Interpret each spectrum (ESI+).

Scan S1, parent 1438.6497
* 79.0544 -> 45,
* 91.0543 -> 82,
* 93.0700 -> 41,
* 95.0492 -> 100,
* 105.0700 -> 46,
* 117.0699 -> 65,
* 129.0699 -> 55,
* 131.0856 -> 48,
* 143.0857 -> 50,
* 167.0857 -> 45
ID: Low-mass fragments fit 143.0857 C11H11+, 131.0856 C10H11+, 129.0699 C10H9+, 117.0699 C9H9+, 105.0700 C8H9+, 93.0700 C7H9+, 91.0543 C7H7+, 79.0544 C6H7+. Commonly read as 91.0543 (benzyl or tropylium), though other structures fit. Retention 4.1 min.

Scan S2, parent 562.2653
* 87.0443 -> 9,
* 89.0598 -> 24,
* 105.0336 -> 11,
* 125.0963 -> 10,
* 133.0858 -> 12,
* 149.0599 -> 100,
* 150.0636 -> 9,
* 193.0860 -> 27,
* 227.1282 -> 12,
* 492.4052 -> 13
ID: Tentative composition C29H40NO10+. Retention 4.1 min.
Assigned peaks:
- 87.0443 C4H7O2+
- 89.0598 C4H9O2+
- 105.0336 C7H5O+
- 125.0963 C8H13O+
- 133.0858 C6H13O3+
- 149.0599 C9H9O2+
- 193.0860 C11H13O3+
- 227.1282 C12H19O4+

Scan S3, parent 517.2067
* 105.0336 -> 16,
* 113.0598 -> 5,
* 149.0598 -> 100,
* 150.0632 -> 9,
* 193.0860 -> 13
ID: Tentative composition C27H33O10+. Retention 4.1 min.
Assigned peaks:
- 105.0336 C7H5O+
- 113.0598 C6H9O2+
- 149.0598 C9H9O2+
- 193.0860 C11H13O3+

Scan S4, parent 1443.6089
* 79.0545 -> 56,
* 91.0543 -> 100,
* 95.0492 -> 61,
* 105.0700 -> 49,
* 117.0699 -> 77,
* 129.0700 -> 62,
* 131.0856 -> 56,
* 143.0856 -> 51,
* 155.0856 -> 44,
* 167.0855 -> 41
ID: Low-mass fragments fit 155.0856 C12H11+, 143.0856 C11H11+, 131.0856 C10H11+, 129.0700 C10H9+, 117.0699 C9H9+, 105.0700 C8H9+, 91.0543 C7H7+, 79.0545 C6H7+. Commonly read as 91.0543 (benzyl or tropylium), though other structures fit. Retention 4.1 min.

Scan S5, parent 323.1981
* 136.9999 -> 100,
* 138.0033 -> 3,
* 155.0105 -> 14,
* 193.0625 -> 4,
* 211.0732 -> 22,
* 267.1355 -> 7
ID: Likely butyl 3-dibutoxyphosphorylpropanoate, CCCCOC(=O)CCP(=O)(OCCCC)OCCCC (C15H31O5P, [M+H]+). Retention 4.1 min.
Structure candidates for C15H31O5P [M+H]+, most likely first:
- butyl 3-dibutoxyphosphorylpropanoate, CCCCOC(=O)CCP(=O)(OCCCC)OCCCC 0.73
- other 0.27
Assigned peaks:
- 136.9999 C3H6O4P+ (loss of C12H26O)
- 155.0105 C3H8O5P+ (loss of C12H24)
- 193.0625 C7H14O4P+ (loss of C8H18O)
- 211.0732 C7H16O5P+ (loss of C8H16)
- 267.1355 C11H24O5P+ (loss of C4H8)

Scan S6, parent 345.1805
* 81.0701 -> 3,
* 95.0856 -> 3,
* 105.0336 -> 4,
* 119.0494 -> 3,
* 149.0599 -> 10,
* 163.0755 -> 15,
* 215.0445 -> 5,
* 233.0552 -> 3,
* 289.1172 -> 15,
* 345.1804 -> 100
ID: Ranked ion formulas (unconfirmed): C19H25N2O4+ 0.49. Losses from the precursor: C4H8 to 289.1172. Low-mass fragments fit 95.0856 C7H11+, 81.0701 C6H9+. Retention 4.1 min.

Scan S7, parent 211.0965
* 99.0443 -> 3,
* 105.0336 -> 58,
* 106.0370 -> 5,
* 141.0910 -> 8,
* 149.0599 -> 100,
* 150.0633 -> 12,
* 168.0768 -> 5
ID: Tentatively 2-(2-Hydroxyethoxy)ethyl benzoate, O=C(OCCOCCO)c1ccccc1 or a related isomer (C11H14O4, [M+H]+). Retention 4.1 min.
Structure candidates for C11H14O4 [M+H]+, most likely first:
- 2-(2-Hydroxyethoxy)ethyl benzoate, O=C(OCCOCCO)c1ccccc1 0.44
- other 0.56
Assigned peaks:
- 105.0336 C7H5O+ (loss of C4H10O3)
- 141.0910 C8H13O2+ (loss of C3H2O2)
- 149.0599 C9H9O2+ (loss of C2H6O2)

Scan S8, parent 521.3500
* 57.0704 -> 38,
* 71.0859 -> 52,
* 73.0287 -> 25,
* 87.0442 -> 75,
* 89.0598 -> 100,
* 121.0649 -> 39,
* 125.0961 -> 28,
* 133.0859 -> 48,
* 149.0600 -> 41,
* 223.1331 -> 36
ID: Low-mass fragments fit 89.0598 C4H9O2+, 87.0442 C4H7O2+, 73.0287 C3H5O2+, 71.0859 C5H11+, 57.0704 C4H9+. Commonly read as 89.0598 (polyethylene glycol unit), though other structures fit. Retention 4.1 min.

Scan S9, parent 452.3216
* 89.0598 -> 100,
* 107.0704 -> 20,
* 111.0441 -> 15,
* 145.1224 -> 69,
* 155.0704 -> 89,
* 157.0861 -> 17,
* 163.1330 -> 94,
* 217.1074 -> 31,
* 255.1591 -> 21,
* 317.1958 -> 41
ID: Likely Bis[2-(2-butoxyethoxy)ethyl] hexandioate, CCCCOCCOCCOC(=O)CCCCC(=O)OCCOCCOCCCC (C22H42O8, [M+NH4]+). Retention 4.2 min.
Structure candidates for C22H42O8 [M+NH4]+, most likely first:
- Bis[2-(2-butoxyethoxy)ethyl] hexandioate, CCCCOCCOCCOC(=O)CCCCC(=O)OCCOCCOCCCC 0.71
- bis[2-(2-butoxyethoxy)ethyl] 2-propylpropanedioate, CCCCOCCOCCOC(=O)C(CCC)C(=O)OCCOCCOCCCC 0.03
- other 0.26
Assigned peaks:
- 89.0598 C4H9O2+
- 107.0704 C4H11O3+
- 111.0441 C6H7O2+
- 145.1224 C8H17O2+ (piece *CCOCCOCCCC)
- 155.0704 C8H11O3+
- 157.0861 C8H13O3+
- 163.1330 C8H19O3+ (piece *OCCOCCOCCCC)
- 217.1074 C10H17O5+

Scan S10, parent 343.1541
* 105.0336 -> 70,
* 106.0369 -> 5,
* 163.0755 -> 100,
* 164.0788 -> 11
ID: Tentatively Di(propylene glycol) dibenzoate, CC(COCC(C)OC(=O)c1ccccc1)OC(=O)c1ccccc1 (C20H22O5, [M+H]+). Retention 4.4 min.
Structure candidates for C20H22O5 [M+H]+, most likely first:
- Di(propylene glycol) dibenzoate, CC(COCC(C)OC(=O)c1ccccc1)OC(=O)c1ccccc1 0.61
- 2-(2-benzoyloxypropoxy)propyl benzoate, CC(COC(=O)c1ccccc1)OCC(C)OC(=O)c1ccccc1 0.11
- 3-(3-benzoyloxypropoxy)propyl benzoate, O=C(OCCCOCCCOC(=O)c1ccccc1)c1ccccc1 0.10
- 2-(1-benzoyloxypropan-2-yloxy)propyl benzoate, CC(COC(=O)c1ccccc1)OC(C)COC(=O)c1ccccc1 0.09
- other 0.09
Assigned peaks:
- 105.0336 C7H5O+
- 163.0755 C10H11O2+ (loss of C10H12O3)

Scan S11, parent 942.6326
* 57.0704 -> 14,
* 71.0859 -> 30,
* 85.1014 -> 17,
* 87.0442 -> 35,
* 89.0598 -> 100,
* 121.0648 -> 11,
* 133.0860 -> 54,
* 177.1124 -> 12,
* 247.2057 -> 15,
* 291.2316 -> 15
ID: Tentatively CCCCCCCCCc1ccc(OCCOCCOCCOCCOCCOCCOCCOCCOCCOCCOCCOCCOCCOCCOCCOCCO)cc1 or a related isomer (C47H88O17, [M+NH4]+). Retention 4.4 min.
Structure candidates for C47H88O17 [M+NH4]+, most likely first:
- CCCCCCCCCc1ccc(OCCOCCOCCOCCOCCOCCOCCOCCOCCOCCOCCOCCOCCOCCOCCOCCO)cc1 0.37
- CCCCCCC(C)(C)c1ccc(OCCOCCOCCOCCOCCOCCOCCOCCOCCOCCOCCOCCOCCOCCOCCOCCO)cc1 0.07
- CCCCCC(C)(CC)c1ccc(OCCOCCOCCOCCOCCOCCOCCOCCOCCOCCOCCOCCOCCOCCOCCOCCO)cc1 0.06
- CCCC(C)(CC(C)C)c1ccc(OCCOCCOCCOCCOCCOCCOCCOCCOCCOCCOCCOCCOCCOCCOCCOCCO)cc1 0.06
- other 0.44
Assigned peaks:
- 57.0704 C4H9+
- 71.0859 C5H11+
- 85.1014 C6H13+
- 87.0442 C4H7O2+
- 89.0598 C4H9O2+
- 121.0648 C8H9O+
- 133.0860 C6H13O3+
- 177.1124 C8H17O4+
- 247.2057 C17H27O+
- 291.2316 C19H31O2+

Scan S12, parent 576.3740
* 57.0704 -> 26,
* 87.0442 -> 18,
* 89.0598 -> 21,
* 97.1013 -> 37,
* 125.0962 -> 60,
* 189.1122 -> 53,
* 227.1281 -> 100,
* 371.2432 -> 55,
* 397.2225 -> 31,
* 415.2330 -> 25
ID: Tentative composition C29H54NO10+. Retention 4.4 min.
Assigned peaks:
- 57.0704 C4H9+
- 87.0442 C4H7O2+
- 89.0598 C4H9O2+
- 97.1013 C7H13+
- 125.0962 C8H13O+
- 189.1122 C9H17O4+
- 227.1281 C12H19O4+
- 371.2432 C20H35O6+
- 415.2330 C21H35O8+ (loss of C8H19NO2)

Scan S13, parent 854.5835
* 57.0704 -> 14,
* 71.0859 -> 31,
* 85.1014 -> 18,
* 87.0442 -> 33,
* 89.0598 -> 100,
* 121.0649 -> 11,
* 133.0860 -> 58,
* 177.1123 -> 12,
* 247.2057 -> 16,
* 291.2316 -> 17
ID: Tentatively CCCCCCCCCc1ccc(OCCOCCOCCOCCOCCOCCOCCOCCOCCOCCOCCOCCOCCOCCO)cc1 or a related isomer (C43H80O15, [M+NH4]+). Likely class: Phenol ethers. Retention 4.4 min.
Structure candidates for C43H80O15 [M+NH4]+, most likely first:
- CCCCCCCCCc1ccc(OCCOCCOCCOCCOCCOCCOCCOCCOCCOCCOCCOCCOCCOCCO)cc1 0.33
- CCC(C)CCC(CC)c1ccc(OCCOCCOCCOCCOCCOCCOCCOCCOCCOCCOCCOCCOCCOCCO)cc1 0.06
- CCCCCCC(C)(C)c1ccc(OCCOCCOCCOCCOCCOCCOCCOCCOCCOCCOCCOCCOCCOCCO)cc1 0.04
- other 0.57
Assigned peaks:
- 57.0704 C4H9+
- 71.0859 C5H11+
- 85.1014 C6H13+
- 87.0442 C4H7O2+
- 89.0598 C4H9O2+
- 121.0649 C8H9O+
- 133.0860 C6H13O3+
- 177.1123 C8H17O4+
- 247.2057 C17H27O+
- 291.2316 C19H31O2+

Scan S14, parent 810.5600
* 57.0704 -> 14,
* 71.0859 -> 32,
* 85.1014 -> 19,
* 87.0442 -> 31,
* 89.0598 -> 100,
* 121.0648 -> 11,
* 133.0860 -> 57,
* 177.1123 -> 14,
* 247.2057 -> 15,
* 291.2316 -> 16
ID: Tentatively CCCCCCCCCc1ccc(OCCOCCOCCOCCOCCOCCOCCOCCOCCOCCOCCOCCOCCO)cc1 or a related isomer (C41H76O14, [M+NH4]+). Retention 4.4 min.
Structure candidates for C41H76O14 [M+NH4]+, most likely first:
- CCCCCCCCCc1ccc(OCCOCCOCCOCCOCCOCCOCCOCCOCCOCCOCCOCCOCCO)cc1 0.23
- CCCCCCC(C)(C)c1ccc(OCCOCCOCCOCCOCCOCCOCCOCCOCCOCCOCCOCCOCCO)cc1 0.05
- CCC(C)CCC(CC)c1ccc(OCCOCCOCCOCCOCCOCCOCCOCCOCCOCCOCCOCCOCCO)cc1 0.05
- CCCCCC(C)(CC)c1ccc(OCCOCCOCCOCCOCCOCCOCCOCCOCCOCCOCCOCCOCCO)cc1 0.03
- other 0.64
Assigned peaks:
- 57.0704 C4H9+
- 71.0859 C5H11+
- 85.1014 C6H13+
- 87.0442 C4H7O2+
- 89.0598 C4H9O2+
- 121.0648 C8H9O+
- 133.0860 C6H13O3+
- 177.1123 C8H17O4+
- 247.2057 C17H27O+
- 291.2316 C19H31O2+

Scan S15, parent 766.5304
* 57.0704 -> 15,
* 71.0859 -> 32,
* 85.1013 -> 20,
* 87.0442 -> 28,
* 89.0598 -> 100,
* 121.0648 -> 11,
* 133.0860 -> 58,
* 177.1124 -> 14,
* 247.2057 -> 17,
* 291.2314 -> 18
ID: Tentatively CCCCCCCCCc1ccc(OCCOCCOCCOCCOCCOCCOCCOCCOCCOCCOCCOCCO)cc1 or a related isomer (C39H72O13, [M+NH4]+). Retention 4.4 min.
Structure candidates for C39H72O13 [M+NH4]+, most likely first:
- CCCCCCCCCc1ccc(OCCOCCOCCOCCOCCOCCOCCOCCOCCOCCOCCOCCO)cc1 0.33
- CCCCCCC(C)(C)c1ccc(OCCOCCOCCOCCOCCOCCOCCOCCOCCOCCOCCOCCO)cc1 0.04
- other 0.63
Assigned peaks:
- 57.0704 C4H9+
- 71.0859 C5H11+
- 85.1013 C6H13+
- 87.0442 C4H7O2+
- 89.0598 C4H9O2+
- 121.0648 C8H9O+
- 133.0860 C6H13O3+
- 177.1124 C8H17O4+
- 247.2057 C17H27O+
- 291.2314 C19H31O2+

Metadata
Organism or sample type: Homo sapiens
Instrument: Q Exactive
Extract: ethanol-water (9:1)
Material: arm skin swab
Method: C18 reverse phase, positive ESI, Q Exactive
Time: day 6
